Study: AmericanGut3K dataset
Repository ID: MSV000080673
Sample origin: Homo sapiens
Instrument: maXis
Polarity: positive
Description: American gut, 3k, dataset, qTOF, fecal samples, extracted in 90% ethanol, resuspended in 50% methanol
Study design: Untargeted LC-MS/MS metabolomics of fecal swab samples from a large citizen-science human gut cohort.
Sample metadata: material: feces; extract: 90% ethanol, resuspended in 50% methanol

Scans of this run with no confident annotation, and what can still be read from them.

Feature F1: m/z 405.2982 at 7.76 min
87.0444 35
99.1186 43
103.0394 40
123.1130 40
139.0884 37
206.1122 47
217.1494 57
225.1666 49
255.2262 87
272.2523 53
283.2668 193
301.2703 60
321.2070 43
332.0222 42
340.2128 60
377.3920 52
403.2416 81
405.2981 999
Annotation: Low-mass fragments fit 103.0394 C4H7O3+, 87.0444 C4H7O2+. Formula: undetermined. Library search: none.

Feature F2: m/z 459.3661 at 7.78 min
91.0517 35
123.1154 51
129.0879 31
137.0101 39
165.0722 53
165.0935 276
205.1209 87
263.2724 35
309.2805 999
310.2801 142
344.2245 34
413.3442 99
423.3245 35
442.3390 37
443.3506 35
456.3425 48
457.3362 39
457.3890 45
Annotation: Best ion formula, uncertain: C26H51O6+. This scan alone may not settle the call.

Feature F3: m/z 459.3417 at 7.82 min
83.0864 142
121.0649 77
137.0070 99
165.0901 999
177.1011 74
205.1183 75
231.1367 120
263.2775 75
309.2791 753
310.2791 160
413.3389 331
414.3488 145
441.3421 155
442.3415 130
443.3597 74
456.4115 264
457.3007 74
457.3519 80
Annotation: Tentative formulas, best first: C24H47N2O6+, score 0.57. Top candidate: [M+H]+ of C24H46N2O6. Assuming C24H47N2O6+: main product ions: 413.3389 C23H45N2O4+, 309.2791 C20H37O2+, 231.1367 C15H19O2+, 205.1183 C8H17N2O4+, 177.1011 C10H13N2O+, 165.0901 C10H13O2+, 137.0070 C3H5O6+, 121.0649 C8H9O+, 83.0864 C6H11+. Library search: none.

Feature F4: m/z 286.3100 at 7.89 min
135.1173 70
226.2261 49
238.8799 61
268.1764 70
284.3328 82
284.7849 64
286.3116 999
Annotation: Best ion formula, uncertain: C18H40NO+. This scan alone may not settle the call.

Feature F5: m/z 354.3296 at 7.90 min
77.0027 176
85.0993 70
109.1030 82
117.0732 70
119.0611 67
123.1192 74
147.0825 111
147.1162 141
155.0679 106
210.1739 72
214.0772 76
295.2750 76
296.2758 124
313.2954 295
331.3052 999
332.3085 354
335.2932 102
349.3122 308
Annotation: Low-mass fragments fit 147.1162 C11H15+. Formula: undetermined. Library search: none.

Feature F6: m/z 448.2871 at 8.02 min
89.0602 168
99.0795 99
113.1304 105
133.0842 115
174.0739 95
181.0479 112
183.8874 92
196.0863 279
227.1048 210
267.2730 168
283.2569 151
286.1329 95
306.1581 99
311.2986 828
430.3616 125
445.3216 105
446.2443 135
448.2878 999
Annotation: Best ion formula, uncertain: C26H42NO3S+. Another ion of the same compound would help confirm this.

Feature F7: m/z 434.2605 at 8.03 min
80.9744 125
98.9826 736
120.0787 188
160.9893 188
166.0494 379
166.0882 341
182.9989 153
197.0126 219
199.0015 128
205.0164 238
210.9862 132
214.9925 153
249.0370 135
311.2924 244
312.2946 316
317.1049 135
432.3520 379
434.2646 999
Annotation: Formula: undetermined. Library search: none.

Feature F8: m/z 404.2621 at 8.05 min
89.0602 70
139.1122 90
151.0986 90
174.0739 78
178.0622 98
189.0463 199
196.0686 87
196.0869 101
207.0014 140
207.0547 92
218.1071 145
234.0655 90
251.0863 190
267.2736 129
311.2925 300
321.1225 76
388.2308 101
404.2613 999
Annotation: Low-mass fragments fit 139.1122 C9H15O+, 89.0602 C4H9O2+. Formula: undetermined. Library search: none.

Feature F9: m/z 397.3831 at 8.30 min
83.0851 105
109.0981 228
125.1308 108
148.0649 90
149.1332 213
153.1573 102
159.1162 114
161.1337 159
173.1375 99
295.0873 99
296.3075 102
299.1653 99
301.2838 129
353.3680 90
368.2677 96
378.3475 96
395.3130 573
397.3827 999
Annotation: Ion formula C29H49+; adduct and structure open. This scan alone may not settle the call.

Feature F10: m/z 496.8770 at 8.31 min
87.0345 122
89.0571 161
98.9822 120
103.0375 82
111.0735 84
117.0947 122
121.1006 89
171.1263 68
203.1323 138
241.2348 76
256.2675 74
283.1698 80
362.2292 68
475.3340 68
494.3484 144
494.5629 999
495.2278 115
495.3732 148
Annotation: Low-mass fragments fit 121.1006 C9H13+. Formula: undetermined. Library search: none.

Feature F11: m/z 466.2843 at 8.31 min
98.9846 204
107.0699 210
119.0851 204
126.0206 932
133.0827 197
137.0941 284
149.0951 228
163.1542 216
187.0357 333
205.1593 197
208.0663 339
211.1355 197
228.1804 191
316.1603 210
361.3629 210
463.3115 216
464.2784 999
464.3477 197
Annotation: Low-mass fragments fit 163.1542 C6H19N4O+, 119.0851 C9H11+, 107.0699 C4H11O3+. Formula: undetermined. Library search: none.

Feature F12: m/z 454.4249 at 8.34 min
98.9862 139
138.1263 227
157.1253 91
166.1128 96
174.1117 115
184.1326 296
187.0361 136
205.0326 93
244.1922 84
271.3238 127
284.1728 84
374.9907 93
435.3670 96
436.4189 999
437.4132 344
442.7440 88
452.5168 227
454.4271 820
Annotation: Best ion formula, uncertain: C28H56NO3+.

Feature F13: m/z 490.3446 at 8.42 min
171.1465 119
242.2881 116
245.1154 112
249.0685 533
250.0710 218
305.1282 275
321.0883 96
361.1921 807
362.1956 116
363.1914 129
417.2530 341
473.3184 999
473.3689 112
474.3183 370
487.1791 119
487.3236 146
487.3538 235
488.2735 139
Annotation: Best ion formula, uncertain: C31H44N3O2+. This scan alone may not settle the call.

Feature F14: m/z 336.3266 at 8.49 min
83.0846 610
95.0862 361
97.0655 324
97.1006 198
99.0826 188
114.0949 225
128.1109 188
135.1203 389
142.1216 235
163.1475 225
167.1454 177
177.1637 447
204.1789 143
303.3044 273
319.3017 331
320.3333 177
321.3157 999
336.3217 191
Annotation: Ion formula C22H42NO+; adduct and structure open.

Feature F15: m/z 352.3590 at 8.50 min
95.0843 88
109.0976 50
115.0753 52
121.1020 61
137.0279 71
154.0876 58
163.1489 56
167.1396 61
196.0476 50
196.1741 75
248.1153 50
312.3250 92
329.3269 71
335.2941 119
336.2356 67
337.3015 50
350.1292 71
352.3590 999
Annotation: Best ion formula, uncertain: C23H46NO+. This scan alone may not settle the call.

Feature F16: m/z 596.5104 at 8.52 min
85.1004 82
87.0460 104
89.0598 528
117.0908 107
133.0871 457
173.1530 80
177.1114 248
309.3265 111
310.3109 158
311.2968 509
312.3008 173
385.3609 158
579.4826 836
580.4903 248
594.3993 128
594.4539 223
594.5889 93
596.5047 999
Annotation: Best ion formula, uncertain: C32H70NO8+. Confidence 0.58.
Peak formulas, by exact mass: 596.5047 = C32H70NO8+ (precursor); 579.4826 = C32H67O8+ (NH3 lost); 310.3109 = C20H40NO+; 173.1530 = C10H21O2+; 117.0908 = C6H13O2+; 85.1004 = C6H13+
Structure candidates for C32H66O8 [M+NH4]+, most likely first: 0.37 CCCCCCCCCCCCCCCCCCOCCOCCOCCOCCOCCOCCOCCO; 0.63 not listed

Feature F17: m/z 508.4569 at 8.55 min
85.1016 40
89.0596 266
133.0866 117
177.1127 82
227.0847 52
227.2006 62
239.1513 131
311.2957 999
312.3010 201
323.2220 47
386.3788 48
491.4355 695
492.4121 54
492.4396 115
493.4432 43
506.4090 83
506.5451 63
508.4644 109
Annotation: C28H62NO6+; most likely C28H58O6 as [M+NH4]+. No structure assigned.

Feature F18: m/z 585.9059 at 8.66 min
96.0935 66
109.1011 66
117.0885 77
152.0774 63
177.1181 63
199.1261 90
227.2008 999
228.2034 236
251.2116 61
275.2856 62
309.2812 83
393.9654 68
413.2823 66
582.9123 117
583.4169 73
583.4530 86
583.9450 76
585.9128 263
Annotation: Low-mass fragments fit 109.1011 C8H13+. Formula: undetermined. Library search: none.

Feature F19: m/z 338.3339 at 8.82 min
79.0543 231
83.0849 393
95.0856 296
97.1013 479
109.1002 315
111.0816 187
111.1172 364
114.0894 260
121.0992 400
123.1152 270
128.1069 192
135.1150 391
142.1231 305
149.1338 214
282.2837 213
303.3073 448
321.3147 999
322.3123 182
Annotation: Low-mass fragments fit 111.1172 C8H15+, 109.1002 C8H13+, 97.1013 C7H13+, 95.0856 C7H11+, 83.0849 C6H11+, 79.0543 C6H7+. Formula: undetermined. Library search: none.

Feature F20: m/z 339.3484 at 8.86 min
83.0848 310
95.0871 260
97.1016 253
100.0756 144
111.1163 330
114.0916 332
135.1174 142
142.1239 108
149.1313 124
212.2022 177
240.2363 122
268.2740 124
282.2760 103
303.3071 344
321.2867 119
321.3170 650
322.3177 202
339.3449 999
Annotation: Low-mass fragments fit 135.1174 C10H15+, 114.0916 C6H12NO+, 111.1163 C8H15+, 97.1016 C7H13+, 83.0848 C6H11+. Formula: undetermined. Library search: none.

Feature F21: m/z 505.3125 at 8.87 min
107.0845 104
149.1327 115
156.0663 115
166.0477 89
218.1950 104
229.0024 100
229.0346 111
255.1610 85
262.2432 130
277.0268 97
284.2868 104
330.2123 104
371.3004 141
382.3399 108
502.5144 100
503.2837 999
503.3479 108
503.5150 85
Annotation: Low-mass fragments fit 149.1327 C11H17+, 107.0845 C8H11+. Formula: undetermined. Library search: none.

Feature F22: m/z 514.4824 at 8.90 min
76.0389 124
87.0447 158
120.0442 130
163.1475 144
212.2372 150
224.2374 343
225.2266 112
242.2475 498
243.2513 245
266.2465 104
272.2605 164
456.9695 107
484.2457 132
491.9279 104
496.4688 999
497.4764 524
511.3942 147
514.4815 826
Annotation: Tentatively the lipid Cer 31:0;O3 (C31H63NO4, [M+H]+). Confidence 0.50.
Peak formulas, by exact mass: 514.4815 = C31H64NO4+ (precursor); 496.4688 = C31H62NO3+ (H2O lost); 266.2465 = C17H32NO+; 242.2475 = C15H32NO+; 224.2374 = C15H30N+; 212.2372 = C14H30N+; 163.1475 = C12H19+; 87.0447 = C4H7O2+; 76.0389 = C2H6NO2+

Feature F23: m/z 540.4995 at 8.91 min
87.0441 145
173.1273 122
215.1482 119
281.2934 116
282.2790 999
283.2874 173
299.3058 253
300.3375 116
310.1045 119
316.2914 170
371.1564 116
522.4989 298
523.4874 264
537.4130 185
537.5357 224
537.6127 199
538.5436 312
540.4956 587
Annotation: Best ion formula, uncertain: C33H66NO4+. Much of the strong signal is not assigned to this ion.

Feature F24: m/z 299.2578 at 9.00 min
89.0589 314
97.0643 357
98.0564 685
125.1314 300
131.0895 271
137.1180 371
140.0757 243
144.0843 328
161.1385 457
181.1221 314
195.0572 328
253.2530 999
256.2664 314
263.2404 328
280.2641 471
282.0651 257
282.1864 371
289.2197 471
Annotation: C18H35O3+; most likely C18H34O3 as [M+H]+. No structure assigned.

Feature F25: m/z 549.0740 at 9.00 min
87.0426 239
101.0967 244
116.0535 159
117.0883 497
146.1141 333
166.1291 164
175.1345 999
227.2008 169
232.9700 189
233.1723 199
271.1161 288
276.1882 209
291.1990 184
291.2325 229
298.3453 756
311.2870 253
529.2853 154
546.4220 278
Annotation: Low-mass fragments fit 101.0967 C6H13O+. Formula: undetermined. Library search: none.
